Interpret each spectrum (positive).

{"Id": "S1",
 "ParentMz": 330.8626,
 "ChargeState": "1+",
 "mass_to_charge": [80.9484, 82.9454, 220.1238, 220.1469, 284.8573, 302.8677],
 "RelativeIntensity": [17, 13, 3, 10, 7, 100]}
Likely inorganic or metal-containing ion. (p = 0.80). Retention time: 46 s.

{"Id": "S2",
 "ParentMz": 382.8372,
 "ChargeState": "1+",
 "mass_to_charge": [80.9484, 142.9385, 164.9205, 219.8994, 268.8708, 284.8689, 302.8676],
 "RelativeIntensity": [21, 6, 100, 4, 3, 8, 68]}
Likely inorganic or metal-containing ion. (p = 0.80). Retention time: 48 s.

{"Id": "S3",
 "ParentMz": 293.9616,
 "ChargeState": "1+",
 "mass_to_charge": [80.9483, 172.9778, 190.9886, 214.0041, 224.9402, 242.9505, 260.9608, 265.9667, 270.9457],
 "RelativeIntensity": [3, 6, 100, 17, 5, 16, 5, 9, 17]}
Likely inorganic or metal-containing ion. (p = 0.80). Retention time: 48 s.

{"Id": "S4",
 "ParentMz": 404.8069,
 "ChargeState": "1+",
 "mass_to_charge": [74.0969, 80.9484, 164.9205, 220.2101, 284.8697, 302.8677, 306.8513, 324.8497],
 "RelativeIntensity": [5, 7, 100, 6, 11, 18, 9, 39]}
Likely inorganic or metal-containing ion. (p = 0.80). Retention time: 48 s.

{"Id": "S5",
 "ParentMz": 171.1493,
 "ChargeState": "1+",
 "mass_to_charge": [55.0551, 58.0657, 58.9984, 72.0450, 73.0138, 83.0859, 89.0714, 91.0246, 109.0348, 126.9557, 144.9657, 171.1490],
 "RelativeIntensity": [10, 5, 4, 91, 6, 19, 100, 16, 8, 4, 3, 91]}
Likely formula C9H18N2O ([M+H]+, ion C9H19N2O+). (p = 0.88). Retention time: 48 s.
Possible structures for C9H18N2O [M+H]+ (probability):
- 0.14 3-Cyclohexyl-1,1-dimethylurea, CN(C)C(=O)NC1CCCCC1
- 0.86 none of these
Fragment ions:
- 55.0551 C4H7+
- 58.0657 C3H8N+
- 72.0450 C3H6NO+
- 83.0859 C6H11+
- 89.0714 C3H9N2O+
- 171.1490 precursor

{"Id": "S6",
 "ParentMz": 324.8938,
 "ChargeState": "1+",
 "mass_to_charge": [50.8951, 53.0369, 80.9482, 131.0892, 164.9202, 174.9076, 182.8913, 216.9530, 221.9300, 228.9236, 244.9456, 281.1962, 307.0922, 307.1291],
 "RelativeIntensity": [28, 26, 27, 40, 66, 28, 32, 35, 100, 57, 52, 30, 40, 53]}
Likely inorganic or metal-containing ion. (p = 0.65). Retention time: 48 s.

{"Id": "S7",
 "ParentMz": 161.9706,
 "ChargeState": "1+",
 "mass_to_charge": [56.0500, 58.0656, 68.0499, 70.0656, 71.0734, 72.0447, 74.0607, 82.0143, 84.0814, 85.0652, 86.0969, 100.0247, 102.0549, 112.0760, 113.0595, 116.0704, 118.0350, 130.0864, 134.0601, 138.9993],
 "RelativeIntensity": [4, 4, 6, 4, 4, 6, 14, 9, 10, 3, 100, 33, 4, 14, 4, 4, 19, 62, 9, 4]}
No confident match or formula. Retention time: 49 s.

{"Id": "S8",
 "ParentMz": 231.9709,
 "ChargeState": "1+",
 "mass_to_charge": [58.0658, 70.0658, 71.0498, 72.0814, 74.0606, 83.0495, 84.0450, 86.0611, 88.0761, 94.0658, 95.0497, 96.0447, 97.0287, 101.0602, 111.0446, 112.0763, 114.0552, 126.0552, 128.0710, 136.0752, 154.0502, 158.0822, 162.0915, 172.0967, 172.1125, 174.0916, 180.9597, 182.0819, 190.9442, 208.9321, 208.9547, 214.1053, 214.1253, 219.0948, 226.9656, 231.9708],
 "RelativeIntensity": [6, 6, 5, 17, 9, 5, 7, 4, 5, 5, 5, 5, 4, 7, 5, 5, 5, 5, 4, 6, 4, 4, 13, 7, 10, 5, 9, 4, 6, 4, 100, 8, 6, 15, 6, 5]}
Likely inorganic or metal-containing ion. A better scan would help confirm this. (p = 0.78). Retention time: 49 s.

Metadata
Source given for the study: environmental samples
Acquired on: Q Exactive
Study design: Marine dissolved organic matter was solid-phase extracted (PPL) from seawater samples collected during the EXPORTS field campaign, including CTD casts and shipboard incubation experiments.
Method: LC-MS/MS positive mode, Q Exactive
Setting: CTD cast seawater
Material: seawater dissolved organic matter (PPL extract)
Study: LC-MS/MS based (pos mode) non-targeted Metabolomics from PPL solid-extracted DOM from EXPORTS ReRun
